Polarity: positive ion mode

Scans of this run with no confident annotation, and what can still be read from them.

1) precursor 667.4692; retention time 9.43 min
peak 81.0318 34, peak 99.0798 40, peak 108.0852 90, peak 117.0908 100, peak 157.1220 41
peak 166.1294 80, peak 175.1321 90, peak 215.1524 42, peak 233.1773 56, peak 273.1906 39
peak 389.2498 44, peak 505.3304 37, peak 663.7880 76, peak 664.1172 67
Small ions: 157.1220 C9H17O2+, 117.0908 C6H13O2+.

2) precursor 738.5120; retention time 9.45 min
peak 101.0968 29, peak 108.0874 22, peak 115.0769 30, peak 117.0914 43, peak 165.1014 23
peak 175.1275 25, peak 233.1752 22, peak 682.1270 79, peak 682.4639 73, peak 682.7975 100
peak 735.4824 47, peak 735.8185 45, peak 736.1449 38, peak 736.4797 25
Small ions: 117.0914 C6H13O2+.

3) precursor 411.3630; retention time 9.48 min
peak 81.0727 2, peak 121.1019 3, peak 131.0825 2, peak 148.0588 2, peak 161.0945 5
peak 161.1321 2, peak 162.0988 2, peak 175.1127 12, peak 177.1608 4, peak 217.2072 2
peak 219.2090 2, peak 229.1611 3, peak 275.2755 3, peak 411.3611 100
Tentative composition C29H47O+. This scan alone may not settle the call.

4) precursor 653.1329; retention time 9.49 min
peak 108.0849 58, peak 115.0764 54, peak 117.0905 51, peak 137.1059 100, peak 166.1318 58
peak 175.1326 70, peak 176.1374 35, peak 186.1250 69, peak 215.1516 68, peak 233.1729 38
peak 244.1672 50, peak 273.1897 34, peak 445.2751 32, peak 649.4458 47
Small ions: 117.0905 C6H13O2+.

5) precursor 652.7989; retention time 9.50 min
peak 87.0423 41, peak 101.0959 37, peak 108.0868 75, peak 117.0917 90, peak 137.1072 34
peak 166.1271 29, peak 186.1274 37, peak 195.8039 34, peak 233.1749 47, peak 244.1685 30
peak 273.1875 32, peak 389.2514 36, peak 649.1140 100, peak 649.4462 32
Small ions: 137.1072 C8H13N2+, 101.0959 C6H13O+.

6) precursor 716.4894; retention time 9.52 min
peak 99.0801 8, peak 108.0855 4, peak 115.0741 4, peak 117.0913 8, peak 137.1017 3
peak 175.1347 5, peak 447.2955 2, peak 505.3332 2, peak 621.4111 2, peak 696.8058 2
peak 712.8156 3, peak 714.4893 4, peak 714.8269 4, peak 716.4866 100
Tentative composition C38H71NO9P+. This scan alone may not settle the call.

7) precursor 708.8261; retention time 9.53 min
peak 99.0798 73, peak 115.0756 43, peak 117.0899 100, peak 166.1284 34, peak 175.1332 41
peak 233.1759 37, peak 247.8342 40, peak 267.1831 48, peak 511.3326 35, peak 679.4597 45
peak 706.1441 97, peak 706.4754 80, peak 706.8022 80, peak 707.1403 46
Small ions: 115.0756 C6H11O2+.

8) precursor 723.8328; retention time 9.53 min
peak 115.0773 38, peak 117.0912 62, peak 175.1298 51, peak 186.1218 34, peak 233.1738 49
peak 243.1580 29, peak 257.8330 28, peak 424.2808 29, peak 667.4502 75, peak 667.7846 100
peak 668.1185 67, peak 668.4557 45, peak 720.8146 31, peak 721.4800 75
Small ions: 117.0912 C6H13O2+.

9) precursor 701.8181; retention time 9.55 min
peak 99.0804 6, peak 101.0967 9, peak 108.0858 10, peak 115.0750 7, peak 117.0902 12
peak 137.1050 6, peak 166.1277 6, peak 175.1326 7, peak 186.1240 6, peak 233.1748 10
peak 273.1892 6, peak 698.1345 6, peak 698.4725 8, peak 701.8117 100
Small ions: 115.0750 C6H11O2+, 99.0804 C6H11O+.

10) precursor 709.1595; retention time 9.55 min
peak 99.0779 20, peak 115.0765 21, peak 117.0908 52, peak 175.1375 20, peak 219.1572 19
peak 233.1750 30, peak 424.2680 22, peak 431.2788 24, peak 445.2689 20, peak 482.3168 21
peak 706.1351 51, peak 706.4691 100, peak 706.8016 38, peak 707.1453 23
Small ions: 117.0908 C6H13O2+.

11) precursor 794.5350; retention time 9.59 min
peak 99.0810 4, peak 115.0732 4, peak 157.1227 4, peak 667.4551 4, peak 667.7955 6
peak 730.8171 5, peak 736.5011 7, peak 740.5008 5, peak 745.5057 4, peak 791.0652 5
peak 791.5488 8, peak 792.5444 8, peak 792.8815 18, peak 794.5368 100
Mass differences fit 3 H2O to 740.5008.

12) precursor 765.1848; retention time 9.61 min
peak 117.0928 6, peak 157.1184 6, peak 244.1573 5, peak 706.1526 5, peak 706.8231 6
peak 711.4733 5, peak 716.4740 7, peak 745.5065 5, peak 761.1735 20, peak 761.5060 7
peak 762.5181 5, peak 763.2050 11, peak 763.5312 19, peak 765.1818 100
Tentative composition C32H38NaO20+. This scan alone may not settle the call.

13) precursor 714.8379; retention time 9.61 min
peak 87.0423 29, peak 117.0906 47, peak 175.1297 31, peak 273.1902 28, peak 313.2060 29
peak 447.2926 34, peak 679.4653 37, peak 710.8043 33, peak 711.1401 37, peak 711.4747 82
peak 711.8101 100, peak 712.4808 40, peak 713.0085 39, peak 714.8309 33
Small ions: 117.0906 C6H13O2+.

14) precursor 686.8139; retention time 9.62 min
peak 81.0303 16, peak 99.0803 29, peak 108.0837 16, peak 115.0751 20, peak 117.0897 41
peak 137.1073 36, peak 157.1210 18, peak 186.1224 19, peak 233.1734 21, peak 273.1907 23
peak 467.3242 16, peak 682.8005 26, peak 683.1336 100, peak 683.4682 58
Small ions: 137.1073 C8H13N2+, 115.0751 C6H11O2+, 99.0803 C6H11O+.

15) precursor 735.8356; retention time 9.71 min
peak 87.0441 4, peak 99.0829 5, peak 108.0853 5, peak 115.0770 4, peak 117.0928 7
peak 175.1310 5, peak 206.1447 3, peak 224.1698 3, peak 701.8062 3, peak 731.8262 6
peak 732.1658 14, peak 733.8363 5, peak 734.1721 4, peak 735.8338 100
Small ions: 87.0441 C4H7O2+.

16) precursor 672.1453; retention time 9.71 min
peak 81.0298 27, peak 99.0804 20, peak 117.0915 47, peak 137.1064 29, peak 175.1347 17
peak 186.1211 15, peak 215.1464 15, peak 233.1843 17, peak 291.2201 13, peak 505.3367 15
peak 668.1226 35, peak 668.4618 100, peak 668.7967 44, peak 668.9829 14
Small ions: 137.1064 C8H13N2+, 99.0804 C6H11O+.

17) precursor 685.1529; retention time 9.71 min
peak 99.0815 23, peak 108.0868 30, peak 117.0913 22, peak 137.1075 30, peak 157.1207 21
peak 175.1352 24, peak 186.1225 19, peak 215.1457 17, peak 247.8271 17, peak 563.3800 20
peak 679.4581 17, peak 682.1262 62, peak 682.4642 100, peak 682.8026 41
Small ions: 137.1075 C8H13N2+, 117.0913 C6H13O2+.

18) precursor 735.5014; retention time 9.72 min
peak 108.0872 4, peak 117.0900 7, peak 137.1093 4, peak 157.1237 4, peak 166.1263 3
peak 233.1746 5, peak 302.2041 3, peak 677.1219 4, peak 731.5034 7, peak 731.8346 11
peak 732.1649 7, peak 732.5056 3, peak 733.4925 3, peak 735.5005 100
Tentative composition C42H71O10+. This scan alone may not settle the call.

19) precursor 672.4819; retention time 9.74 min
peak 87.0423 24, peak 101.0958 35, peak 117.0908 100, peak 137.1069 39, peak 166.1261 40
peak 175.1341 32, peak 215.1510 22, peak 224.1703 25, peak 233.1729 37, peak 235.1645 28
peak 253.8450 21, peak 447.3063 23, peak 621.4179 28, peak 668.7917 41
Small ions: 137.1069 C8H13N2+, 117.0908 C6H13O2+, 101.0958 C6H13O+.

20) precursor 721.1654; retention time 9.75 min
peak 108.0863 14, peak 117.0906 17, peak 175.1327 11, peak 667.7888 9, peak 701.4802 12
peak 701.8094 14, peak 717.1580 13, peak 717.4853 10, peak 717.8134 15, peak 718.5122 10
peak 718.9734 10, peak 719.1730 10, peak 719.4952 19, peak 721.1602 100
Small ions: 117.0906 C6H13O2+.

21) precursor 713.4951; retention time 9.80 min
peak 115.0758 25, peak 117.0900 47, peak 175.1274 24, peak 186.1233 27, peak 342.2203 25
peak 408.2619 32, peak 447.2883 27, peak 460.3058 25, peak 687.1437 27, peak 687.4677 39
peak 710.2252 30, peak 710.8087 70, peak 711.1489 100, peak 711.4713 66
Small ions: 115.0758 C6H11O2+.

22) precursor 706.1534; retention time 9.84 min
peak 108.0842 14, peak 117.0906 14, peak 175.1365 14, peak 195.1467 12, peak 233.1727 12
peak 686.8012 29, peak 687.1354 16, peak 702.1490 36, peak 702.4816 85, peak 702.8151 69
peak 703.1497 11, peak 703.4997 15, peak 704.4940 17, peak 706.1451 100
Small ions: 117.0906 C6H13O2+.

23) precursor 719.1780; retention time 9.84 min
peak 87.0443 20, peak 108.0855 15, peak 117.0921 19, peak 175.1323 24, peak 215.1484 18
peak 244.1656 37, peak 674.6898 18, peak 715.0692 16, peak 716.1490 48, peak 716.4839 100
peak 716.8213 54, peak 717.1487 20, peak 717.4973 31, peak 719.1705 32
Small ions: 87.0443 C4H7O2+.

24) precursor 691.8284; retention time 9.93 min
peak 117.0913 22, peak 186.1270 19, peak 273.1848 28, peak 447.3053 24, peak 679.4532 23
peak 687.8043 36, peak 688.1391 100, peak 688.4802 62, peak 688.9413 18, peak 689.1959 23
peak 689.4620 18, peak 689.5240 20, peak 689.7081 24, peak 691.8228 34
Small ions: 117.0913 C6H13O2+.

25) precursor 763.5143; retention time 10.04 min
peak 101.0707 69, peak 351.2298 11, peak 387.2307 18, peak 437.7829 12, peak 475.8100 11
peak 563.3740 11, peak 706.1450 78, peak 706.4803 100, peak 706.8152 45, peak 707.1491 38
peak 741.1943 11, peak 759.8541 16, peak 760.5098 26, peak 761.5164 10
Small ions: 101.0707 C4H9N2O+.

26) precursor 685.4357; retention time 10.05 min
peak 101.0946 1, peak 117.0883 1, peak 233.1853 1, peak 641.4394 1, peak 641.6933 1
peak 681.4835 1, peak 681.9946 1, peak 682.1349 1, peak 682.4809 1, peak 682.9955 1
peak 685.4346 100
Ion formula C42H63NaO4P+; adduct and structure open. This ion alone may not settle the call.

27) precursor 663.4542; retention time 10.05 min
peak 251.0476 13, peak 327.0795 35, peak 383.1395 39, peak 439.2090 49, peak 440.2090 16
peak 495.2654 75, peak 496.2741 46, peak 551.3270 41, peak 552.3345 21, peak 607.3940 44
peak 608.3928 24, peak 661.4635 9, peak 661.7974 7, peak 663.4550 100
[M+H]+ of C42H63O4P, probably Tris(2,4-di-tert-butylphenyl)phosphate, CC(C)(C)c1ccc(OP(=O)(Oc2ccc(C(C)(C)C)cc2C(C)(C)C)Oc2ccc(C(C)(C)C)cc2C(C)(C)C)c(C(C)(C)C)c1. Likely class: Organic phosphoric acids and derivatives.
Possible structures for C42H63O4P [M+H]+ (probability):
Tris(2,4-di-tert-butylphenyl)phosphate, CC(C)(C)c1ccc(OP(=O)(Oc2ccc(C(C)(C)C)cc2C(C)(C)C)Oc2ccc(C(C)(C)C)cc2C(C)(C)C)c(C(C)(C)C)c1 (76%)
not listed (24%)
Peak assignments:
663.4550 C42H64O4P+ precursor
552.3345 C34H49O4P+•
551.3270 C34H48O4P+
496.2741 C30H41O4P+•
495.2654 C30H40O4P+
440.2090 C26H33O4P+•
383.1395 C22H24O4P+

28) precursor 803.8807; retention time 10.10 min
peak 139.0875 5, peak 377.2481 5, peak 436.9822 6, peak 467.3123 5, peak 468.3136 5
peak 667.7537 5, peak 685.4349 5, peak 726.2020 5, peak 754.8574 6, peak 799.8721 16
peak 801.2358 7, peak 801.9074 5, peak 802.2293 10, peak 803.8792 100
No confident match or formula.

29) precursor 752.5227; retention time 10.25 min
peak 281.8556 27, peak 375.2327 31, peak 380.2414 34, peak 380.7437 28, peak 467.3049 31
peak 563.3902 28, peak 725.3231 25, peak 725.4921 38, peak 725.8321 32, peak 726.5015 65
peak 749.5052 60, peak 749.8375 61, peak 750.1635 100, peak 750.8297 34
Tentative composition C42H75NO8P+. Much of the strong signal is not assigned to this ion.
